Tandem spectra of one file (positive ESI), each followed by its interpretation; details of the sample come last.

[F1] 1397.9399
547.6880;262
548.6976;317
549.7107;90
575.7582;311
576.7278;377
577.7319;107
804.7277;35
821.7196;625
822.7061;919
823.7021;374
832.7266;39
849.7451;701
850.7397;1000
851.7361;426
Ion formula probably C75H138NaO17P2+. What was isolated is the M+2 isotope of that ion. Eluted at 65.0 min.

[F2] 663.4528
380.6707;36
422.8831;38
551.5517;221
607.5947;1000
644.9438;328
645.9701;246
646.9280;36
Ion formula probably C42H64O4P+. This scan alone may not settle the call. Much of the strong signal is not assigned to this ion. Eluted at 64.1 min.

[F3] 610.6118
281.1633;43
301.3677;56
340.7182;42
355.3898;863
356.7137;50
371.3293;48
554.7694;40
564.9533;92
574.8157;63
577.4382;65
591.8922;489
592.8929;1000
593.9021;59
Composition C39H80NO3+; not identified further. This scan alone may not settle the call. Eluted at 66.5 min.

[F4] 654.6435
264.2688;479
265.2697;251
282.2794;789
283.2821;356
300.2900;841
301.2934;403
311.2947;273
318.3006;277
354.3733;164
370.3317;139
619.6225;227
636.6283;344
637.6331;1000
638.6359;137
Ion C41H84NO4+, likely [M+H]+ of C41H83NO4; structure open. Likely class: Sphingolipids. (p = 0.97). Eluted at 64.2 min.
Peaks:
- m/z 636.6283 C41H82NO3+
- m/z 370.3317 C22H44NO3+
- m/z 354.3733 C23H48NO+
- m/z 318.3006 C18H40NO3+
- m/z 311.2947 C20H39O2+
- m/z 300.2900 C18H38NO2+
- m/z 282.2794 C18H36NO+
- m/z 264.2688 C18H34N+

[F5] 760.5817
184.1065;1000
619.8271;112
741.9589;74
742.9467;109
Ion formula probably C42H83NO8P+. This scan alone may not settle the call. Much of the strong signal is not assigned to this ion. Eluted at 64.5 min.

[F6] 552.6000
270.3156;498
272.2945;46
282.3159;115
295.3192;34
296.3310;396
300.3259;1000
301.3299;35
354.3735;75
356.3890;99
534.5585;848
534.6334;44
Reads as inorganic or metal-containing ion. This scan alone may not settle the call. (p = 0.74). Eluted at 64.8 min.

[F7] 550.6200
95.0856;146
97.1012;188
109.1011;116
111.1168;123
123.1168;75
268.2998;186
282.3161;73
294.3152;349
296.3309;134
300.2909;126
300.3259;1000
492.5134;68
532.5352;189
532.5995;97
Low-mass fragments fit 123.1168 C9H15+, 111.1168 C8H15+, 109.1011 C8H13+, 97.1012 C7H13+, 95.0856 C7H11+. No confident formula. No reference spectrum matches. Eluted at 65.0 min.

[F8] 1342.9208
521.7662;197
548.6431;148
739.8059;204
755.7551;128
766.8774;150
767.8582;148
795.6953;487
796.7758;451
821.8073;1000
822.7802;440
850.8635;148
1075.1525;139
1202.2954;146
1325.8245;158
Ion formula probably C84H130NO8P2+. This ion alone may not settle the call. Much of the strong signal is not assigned to this ion. Eluted at 64.1 min.

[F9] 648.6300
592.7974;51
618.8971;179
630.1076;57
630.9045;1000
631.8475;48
Composition C42H82NO3+; not identified further. This scan alone may not settle the call. Much of the strong signal is not assigned to this ion. Eluted at 65.3 min.

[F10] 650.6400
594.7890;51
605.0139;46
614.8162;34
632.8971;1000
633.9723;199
Ion formula probably C42H84NO3+. This scan alone may not settle the call. Much of the strong signal is not assigned to this ion. Eluted at 64.3 min.

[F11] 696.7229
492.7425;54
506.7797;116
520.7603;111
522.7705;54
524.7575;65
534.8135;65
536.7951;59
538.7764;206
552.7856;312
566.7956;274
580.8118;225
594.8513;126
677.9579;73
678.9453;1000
Reads as inorganic or metal-containing ion. This scan alone may not settle the call. (p = 0.78). Eluted at 66.1 min.

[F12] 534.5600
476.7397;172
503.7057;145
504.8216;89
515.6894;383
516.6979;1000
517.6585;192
Ion formula probably C36H72NO+. Eluted at 64.6 min.

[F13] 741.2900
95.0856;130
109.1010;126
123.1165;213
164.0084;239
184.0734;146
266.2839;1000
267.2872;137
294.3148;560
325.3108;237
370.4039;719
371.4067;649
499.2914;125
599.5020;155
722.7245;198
Low-mass fragments fit 123.1165 C9H15+, 109.1010 C8H13+, 95.0856 C7H11+. No confident formula. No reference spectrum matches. Eluted at 64.2 min.

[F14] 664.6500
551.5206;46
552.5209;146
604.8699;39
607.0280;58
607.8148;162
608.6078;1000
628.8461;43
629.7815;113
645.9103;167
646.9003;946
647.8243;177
Reads as inorganic or metal-containing ion. This scan alone may not settle the call. (p = 0.78). Eluted at 65.2 min.

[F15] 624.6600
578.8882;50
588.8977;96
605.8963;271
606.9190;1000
Ion formula probably C41H86NO2+. This scan alone may not settle the call. Eluted at 64.3 min.

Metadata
Source: Homo sapiens
MS platform: LTQ Orbitrap Velos
This injection: time: 48 h; material: primary human airway epithelial cells; method: lipidomics LC-MS/MS positive mode, HSS T3 column, LTQ Orbitrap Velos; treatment: mock infection
Title: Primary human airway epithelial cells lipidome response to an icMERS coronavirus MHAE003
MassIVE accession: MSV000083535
